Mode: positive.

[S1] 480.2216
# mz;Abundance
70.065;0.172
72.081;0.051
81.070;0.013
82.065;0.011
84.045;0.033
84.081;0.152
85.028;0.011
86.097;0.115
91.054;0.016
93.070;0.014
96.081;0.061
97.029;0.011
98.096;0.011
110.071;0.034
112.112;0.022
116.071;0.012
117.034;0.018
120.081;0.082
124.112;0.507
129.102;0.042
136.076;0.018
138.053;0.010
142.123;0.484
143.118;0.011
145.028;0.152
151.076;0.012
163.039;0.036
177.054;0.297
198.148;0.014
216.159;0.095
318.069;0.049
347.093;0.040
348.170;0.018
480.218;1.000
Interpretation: By mass alone: 142.123 C8H16NO+, 129.102 C6H13N2O+, 124.112 C8H14N+, 120.081 C8H10N+, 110.071 C5H8N3+, 96.081 C6H10N+, 86.097 C5H12N+, 84.081 C5H10N+, 84.045 C4H6NO+, 72.081 C4H10N+, 70.065 C4H8N+. Elutes at 7.9 min.

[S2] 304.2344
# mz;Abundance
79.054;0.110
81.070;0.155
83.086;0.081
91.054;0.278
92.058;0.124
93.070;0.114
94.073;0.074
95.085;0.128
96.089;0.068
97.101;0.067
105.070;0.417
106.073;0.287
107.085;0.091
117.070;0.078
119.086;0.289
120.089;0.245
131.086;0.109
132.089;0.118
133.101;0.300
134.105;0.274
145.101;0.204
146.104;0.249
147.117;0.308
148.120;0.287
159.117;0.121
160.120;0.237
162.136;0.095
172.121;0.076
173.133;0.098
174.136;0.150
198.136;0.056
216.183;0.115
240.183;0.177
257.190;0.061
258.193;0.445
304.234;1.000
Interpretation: Mass differences fit C2H6O to 258.193. By mass alone: 107.085 C8H11+, 97.101 C7H13+, 95.085 C7H11+, 93.070 C7H9+, 91.054 C7H7+, 83.086 C6H11+, 81.070 C6H9+, 79.054 C6H7+. Elutes at 11.6 min.

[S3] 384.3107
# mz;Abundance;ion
74.097;0.306;
79.054;0.424;C6H7+
81.070;0.961;C6H9+
93.070;0.412;C7H9+
95.086;0.504;C7H11+
97.065;0.269;C6H9O+
97.101;0.353;C7H13+
103.865;0.255;
105.070;0.469;C8H9+
107.085;0.513;C8H11+
109.065;0.296;C7H9O+
109.101;0.397;C8H13+
119.085;0.310;C9H11+
131.086;0.335;C10H11+
132.102;0.452;
135.116;0.296;C10H15+
145.101;0.293;C11H13+
147.082;0.220;
159.118;0.400;C12H15+
214.252;0.356;C14H32N+
215.257;1.000;
275.201;0.416;
302.948;0.241;
Interpretation: Tentative composition C22H42NO4+. Confidence 0.54. Elutes at 12.1 min.

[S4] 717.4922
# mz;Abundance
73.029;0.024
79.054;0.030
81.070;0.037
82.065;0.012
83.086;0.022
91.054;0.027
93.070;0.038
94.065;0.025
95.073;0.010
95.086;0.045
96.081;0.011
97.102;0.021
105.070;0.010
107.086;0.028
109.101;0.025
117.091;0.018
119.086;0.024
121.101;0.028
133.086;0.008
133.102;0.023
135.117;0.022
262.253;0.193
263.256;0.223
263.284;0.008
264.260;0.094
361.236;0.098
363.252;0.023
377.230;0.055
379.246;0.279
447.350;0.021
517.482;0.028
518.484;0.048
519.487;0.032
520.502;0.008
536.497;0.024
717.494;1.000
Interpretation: By mass alone: 135.117 C10H15+, 133.102 C10H13+, 121.101 C9H13+, 119.086 C9H11+, 117.091 C6H13O2+, 109.101 C8H13+, 107.086 C8H11+, 97.102 C7H13+, 95.086 C7H11+, 94.065 C6H8N+, 93.070 C7H9+, 91.054 C7H7+, 83.086 C6H11+, 81.070 C6H9+, 79.054 C6H7+, 73.029 C3H5O2+. Elutes at 13.5 min.

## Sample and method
Source: Solanum lycopersicum
Acquired on: Q Exactive
Preparation in this study: Extraction with methanol-water (1:1), amitriptyline internal standard, Scherzo column, Q Exactive, positive electrospray ionization.
Extract: methanol-water (1:1)
Method: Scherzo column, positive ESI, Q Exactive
Material: Seedling
Time: 48h
Dataset: Tomato Endophyte Positive Mode
MassIVE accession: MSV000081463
